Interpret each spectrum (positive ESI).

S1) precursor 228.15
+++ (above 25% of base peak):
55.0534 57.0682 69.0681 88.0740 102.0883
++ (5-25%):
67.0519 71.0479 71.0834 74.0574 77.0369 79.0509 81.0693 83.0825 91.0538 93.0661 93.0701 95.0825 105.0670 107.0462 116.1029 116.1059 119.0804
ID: By mass alone: 93.0701 C7H9+. Formula: undetermined. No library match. Retention time: 1089 s.

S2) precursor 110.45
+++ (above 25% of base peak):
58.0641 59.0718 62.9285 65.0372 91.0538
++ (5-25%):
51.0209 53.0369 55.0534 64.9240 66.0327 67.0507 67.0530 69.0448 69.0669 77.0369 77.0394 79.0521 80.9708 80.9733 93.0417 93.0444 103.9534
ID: Formula: undetermined. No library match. Retention time: 1090 s.

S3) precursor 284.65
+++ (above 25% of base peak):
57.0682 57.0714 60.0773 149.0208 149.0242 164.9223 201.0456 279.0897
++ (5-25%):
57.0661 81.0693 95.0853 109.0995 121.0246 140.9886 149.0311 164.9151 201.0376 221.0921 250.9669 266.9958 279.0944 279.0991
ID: Formula: undetermined. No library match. Retention time: 1089 s.

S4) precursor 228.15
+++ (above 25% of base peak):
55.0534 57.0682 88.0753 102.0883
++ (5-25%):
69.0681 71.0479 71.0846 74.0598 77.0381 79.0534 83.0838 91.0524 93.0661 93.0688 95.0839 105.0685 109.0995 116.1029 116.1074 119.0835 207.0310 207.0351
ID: Formula: undetermined. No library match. Retention time: 1089 s.

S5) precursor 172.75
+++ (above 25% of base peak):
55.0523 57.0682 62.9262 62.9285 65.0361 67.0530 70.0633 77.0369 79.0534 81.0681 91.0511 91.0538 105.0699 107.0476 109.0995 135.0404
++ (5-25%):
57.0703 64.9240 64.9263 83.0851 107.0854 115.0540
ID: Formula: undetermined. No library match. Retention time: 1089 s.

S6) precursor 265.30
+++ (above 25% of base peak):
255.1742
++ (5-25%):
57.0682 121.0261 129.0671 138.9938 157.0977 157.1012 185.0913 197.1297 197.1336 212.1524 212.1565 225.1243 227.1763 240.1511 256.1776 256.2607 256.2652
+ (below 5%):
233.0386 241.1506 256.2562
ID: Formula: undetermined. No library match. Retention time: 1088 s.

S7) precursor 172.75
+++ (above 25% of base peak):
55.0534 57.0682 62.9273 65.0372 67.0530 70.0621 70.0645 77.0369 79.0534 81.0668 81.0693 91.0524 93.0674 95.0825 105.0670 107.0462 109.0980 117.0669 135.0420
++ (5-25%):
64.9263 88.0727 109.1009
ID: Formula: undetermined. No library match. Retention time: 1089 s.

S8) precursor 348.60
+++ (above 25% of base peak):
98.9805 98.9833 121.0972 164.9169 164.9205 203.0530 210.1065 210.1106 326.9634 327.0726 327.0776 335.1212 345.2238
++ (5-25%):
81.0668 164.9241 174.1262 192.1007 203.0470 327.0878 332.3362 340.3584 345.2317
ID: By mass alone: 121.0972 C4H13N2O2+. Formula: undetermined. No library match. Retention time: 1090 s.

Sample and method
Species named by the depositors: Water
Material: river water passive sampler extract
Method: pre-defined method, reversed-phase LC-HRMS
Keywords: Network
Accession: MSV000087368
